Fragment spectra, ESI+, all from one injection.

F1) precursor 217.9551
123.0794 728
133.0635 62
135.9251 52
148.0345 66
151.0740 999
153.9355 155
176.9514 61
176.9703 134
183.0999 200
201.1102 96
Likely inorganic or metal-containing ion. A better scan would help confirm this. (p = 0.78). It comes off at 4.9 min.

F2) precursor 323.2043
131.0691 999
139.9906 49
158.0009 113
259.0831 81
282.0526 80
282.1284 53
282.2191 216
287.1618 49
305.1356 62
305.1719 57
Fragments with one fitting formula: 131.0691 C6H11O3+. Tentative formulas, best first: C15H31O7+, score 0.23. It comes off at 4.8 min.

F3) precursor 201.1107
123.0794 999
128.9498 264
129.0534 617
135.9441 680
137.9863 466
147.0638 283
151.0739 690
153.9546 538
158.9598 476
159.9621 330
Ion C10H17O4+, likely [M+H]+ of C10H16O4; structure open. Some main peaks are unassigned, so the spectrum may be mixed. It comes off at 5.0 min.

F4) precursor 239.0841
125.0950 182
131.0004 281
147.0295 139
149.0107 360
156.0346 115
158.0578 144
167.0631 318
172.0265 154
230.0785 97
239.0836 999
Fragments with one fitting formula: 125.0950 C8H13O+. It comes off at 4.8 min.

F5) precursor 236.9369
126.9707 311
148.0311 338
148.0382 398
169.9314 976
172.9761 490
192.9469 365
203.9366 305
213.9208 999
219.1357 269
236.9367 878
Likely inorganic or metal-containing ion. (p = 0.80). It comes off at 5.0 min.

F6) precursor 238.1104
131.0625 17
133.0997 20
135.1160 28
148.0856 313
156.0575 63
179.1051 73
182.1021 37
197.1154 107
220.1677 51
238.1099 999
Fragments with one fitting formula: 148.0856 C8H10N3+, 135.1160 C10H15+, 133.0997 C10H13+. It comes off at 4.9 min.

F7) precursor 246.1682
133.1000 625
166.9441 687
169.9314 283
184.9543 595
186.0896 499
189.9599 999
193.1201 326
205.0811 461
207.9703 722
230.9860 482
Ion formula probably C12H24NO4+. The call may need more than this one scan. It comes off at 4.9 min.

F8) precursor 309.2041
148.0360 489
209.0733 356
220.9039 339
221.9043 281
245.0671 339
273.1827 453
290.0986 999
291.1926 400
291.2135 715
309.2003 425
Ion formula probably C18H29O4+. It comes off at 5.0 min.

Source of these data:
Mass spectrometer: Orbitrap Fusion
Study design: Interlaboratory comparison of LC-MS profiling of marine dissolved organic matter and algal extracts. Samples include algal extract alone, a marine DOM matrix, and mixtures of algal extract with the matrix at different proportions.
Preparation in this study: Positive mode LC-MS/MS on an Orbitrap Fusion; MS2 acquisition.
Method: positive mode, MS2, Orbitrap Fusion
Study: DOM Interlab-LCMS 2021 - lab20
